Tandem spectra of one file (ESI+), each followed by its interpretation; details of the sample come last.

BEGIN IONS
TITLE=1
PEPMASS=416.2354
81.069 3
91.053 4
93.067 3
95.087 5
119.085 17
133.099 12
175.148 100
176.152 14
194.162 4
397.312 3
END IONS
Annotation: Tentatively Cc1cc(C(C)(C)C)cc(C)c1CN1CCN(c2ccc(S(N)(=O)=O)cc2)CC1 (C23H33N3O2S, [M+H]+). Retention time: 5.5 min.
Peak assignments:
  91.053 C7H7+
  119.085 C9H11+
  175.148 C13H19+
Chance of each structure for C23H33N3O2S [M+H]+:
  0.51 Cc1cc(C(C)(C)C)cc(C)c1CN1CCN(c2ccc(S(N)(=O)=O)cc2)CC1
  0.49 not listed

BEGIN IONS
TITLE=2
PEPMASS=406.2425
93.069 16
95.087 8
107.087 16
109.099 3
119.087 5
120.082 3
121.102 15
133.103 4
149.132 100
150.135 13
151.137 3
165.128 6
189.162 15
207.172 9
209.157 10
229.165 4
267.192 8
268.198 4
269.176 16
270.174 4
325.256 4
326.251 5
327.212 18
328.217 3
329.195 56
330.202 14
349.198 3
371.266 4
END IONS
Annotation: Best ion formula, uncertain: C19H36NO8+. This scan alone may not settle the call. Retention time: 5.2 min.
Peak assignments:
  93.069 C7H9+
  121.102 C9H13+
  149.132 C11H17+
  165.128 C11H17O+
  269.176 C18H23NO+•
  329.195 C17H29O6+ loss of C2H7NO2

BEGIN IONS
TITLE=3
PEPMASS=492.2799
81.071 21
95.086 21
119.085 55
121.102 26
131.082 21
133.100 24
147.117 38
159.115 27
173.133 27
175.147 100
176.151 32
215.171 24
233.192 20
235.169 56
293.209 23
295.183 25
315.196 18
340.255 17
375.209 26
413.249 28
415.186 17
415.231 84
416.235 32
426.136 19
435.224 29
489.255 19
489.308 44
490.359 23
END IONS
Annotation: The ion is C23H42NO10+. This scan alone may not settle the call. Retention time: 5.3 min.

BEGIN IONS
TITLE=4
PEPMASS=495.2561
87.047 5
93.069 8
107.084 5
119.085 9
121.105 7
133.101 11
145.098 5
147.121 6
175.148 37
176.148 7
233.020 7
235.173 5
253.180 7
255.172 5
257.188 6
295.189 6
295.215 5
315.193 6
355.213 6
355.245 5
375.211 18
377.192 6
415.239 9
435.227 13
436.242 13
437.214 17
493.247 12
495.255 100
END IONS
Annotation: Best ion formula, uncertain: C24H40NaO9+. Retention time: 5.4 min.

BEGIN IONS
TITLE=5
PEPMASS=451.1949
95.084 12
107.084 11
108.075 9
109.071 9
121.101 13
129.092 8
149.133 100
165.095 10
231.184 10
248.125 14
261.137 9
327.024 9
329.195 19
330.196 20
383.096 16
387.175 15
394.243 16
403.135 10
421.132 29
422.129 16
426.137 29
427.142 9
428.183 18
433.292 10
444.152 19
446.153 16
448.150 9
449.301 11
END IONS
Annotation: Best ion formula, uncertain: C24H32FO5S+. Some main peaks are unassigned, so the spectrum may be mixed. Retention time: 5.2 min.

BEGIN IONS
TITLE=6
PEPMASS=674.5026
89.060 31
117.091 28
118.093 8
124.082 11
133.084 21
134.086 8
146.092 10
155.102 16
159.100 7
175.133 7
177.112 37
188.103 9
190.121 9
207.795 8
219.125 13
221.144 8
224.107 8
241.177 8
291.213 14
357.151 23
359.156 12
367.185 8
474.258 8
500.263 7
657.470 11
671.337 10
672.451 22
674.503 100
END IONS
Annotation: The ion is C33H72NO12+. This scan alone may not settle the call. Retention time: 5.3 min.

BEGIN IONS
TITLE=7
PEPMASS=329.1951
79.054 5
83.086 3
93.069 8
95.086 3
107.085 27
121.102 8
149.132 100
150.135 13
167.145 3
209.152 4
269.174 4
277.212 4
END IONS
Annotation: Ion C17H29O6+, likely [M+H]+ of C17H28O6; structure open. Likely class: Carboxylic acids and derivatives. Retention time: 5.3 min.
Peak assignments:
  79.054 C6H7+
  93.069 C7H9+
  107.085 C8H11+
  149.132 C11H17+
  209.152 C13H21O2+

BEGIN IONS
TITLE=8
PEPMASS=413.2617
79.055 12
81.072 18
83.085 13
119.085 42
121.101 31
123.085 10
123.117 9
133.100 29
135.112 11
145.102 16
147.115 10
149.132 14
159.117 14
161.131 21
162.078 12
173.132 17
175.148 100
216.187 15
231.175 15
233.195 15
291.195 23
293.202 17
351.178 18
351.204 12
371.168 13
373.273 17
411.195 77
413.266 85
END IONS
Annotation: Small ions: 173.132 C13H17+, 149.132 C11H17+, 123.117 C9H15+, 121.101 C9H13+, 119.085 C9H11+, 83.085 C6H11+. Retention time: 5.4 min.

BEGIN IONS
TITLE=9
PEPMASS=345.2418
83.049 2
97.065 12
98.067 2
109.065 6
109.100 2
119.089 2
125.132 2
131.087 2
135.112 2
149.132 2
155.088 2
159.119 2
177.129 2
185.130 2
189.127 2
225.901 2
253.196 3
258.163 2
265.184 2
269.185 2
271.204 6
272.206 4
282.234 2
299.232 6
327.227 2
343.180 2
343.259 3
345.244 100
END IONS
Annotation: [M+H]+ of C22H32O3; a weak lead is Testosterone propionate, CCC(=O)OC1CCC2C3CCC4=CC(=O)CCC4(C)C3CCC12C or something close to it. Retention time: 5.3 min.

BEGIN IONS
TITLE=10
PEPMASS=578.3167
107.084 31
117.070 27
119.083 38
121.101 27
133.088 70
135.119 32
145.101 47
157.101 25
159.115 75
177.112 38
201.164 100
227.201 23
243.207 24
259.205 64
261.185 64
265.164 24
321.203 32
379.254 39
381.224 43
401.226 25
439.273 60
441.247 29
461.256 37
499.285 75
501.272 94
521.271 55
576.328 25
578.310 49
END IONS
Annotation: Best ion formula, uncertain: C27H48NO12+. This scan alone may not settle the call. Retention time: 5.5 min.

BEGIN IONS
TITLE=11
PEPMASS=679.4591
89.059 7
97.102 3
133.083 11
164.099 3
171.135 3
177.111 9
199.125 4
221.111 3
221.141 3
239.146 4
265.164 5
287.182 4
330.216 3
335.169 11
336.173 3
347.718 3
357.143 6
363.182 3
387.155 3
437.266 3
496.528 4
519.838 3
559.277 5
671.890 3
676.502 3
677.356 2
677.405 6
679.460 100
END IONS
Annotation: The ion is C33H68NaO12+. This ion alone may not settle the call. Retention time: 5.3 min.

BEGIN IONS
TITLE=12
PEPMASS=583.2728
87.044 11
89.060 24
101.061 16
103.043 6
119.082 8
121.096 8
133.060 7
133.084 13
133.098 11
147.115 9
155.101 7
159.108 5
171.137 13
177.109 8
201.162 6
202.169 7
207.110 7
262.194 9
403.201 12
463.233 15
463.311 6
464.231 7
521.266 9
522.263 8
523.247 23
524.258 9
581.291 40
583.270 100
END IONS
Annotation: Best ion formula, uncertain: C27H44NaO12+. This scan alone may not settle the call. Retention time: 5.5 min.

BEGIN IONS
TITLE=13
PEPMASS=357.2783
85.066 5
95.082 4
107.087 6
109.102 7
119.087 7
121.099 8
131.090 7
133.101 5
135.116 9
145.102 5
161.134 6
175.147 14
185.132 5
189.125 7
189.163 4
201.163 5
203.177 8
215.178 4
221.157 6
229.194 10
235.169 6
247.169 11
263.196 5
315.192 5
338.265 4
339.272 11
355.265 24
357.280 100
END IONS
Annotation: The ion is C24H37O2+. Retention time: 5.4 min.

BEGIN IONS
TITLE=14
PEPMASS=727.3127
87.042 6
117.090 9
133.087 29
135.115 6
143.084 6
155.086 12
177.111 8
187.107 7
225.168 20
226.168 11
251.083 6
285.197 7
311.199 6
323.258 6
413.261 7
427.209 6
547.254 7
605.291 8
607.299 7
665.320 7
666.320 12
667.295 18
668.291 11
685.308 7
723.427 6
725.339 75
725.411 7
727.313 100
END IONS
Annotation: Best ion formula, uncertain: C33H52NaO16+. This ion alone may not settle the call. Retention time: 5.5 min.
Peak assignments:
  117.090 C6H13O2+
  143.084 C11H11+
  155.086 C12H11+
  323.258 C20H35O3+
  427.209 C23H32NaO6+
  605.291 C30H46NaO11+
  666.320 C32H51NaO13+•
  727.313 precursor

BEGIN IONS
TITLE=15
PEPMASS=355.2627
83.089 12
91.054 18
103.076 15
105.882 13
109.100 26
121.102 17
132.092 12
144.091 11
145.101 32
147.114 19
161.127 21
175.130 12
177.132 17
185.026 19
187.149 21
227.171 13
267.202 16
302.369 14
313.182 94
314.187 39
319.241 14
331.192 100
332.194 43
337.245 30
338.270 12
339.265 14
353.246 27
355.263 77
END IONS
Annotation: Best ion formula, uncertain: C24H35O2+. This scan alone may not settle the call. Some main peaks are unassigned, so the spectrum may be mixed. Retention time: 5.4 min.

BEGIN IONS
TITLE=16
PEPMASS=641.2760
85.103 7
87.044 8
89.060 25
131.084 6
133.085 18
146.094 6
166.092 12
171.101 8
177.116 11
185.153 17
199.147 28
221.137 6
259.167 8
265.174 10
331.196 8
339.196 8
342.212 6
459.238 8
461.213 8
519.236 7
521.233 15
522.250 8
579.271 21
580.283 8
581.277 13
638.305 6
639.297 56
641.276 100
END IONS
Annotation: Losses from the precursor: C6H12O6 to 461.213. Small ions: 171.101 C9H15O3+, 89.060 C4H9O2+. Commonly read as 89.060 (polyethylene glycol unit), though other structures fit. Retention time: 5.3 min.

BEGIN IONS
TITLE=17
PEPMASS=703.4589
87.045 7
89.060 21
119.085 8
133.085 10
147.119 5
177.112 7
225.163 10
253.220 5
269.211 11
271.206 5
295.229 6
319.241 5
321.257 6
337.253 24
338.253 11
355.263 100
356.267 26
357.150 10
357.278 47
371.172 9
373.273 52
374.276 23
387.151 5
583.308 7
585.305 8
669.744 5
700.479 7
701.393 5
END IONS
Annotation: Small ions: 119.085 C9H11+, 89.060 C4H9O2+. Commonly read as 89.060 (polyethylene glycol unit), though other structures fit. Retention time: 5.4 min.

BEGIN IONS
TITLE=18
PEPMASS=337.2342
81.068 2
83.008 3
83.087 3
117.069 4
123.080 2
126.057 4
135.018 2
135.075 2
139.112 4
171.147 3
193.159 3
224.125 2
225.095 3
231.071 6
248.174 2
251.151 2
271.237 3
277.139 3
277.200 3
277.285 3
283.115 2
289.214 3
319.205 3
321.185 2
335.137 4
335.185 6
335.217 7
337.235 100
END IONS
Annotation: Best ion formula, uncertain: C18H34NaO4+. This scan alone may not settle the call. Retention time: 5.5 min.

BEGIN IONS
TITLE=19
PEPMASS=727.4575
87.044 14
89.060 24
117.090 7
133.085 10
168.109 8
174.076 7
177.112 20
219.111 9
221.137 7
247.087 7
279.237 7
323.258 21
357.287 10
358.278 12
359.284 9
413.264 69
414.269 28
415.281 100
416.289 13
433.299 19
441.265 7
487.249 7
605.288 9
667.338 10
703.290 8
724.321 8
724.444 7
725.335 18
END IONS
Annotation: Small ions: 89.060 C4H9O2+, 87.044 C4H7O2+. Commonly read as 89.060 (polyethylene glycol unit), though other structures fit. Retention time: 5.4 min.

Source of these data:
Species: Homo sapiens
Instrument: maXis
Study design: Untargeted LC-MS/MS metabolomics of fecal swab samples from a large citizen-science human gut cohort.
Material: feces
Extract: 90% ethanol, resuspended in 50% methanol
Project: AmericanGut3K dataset
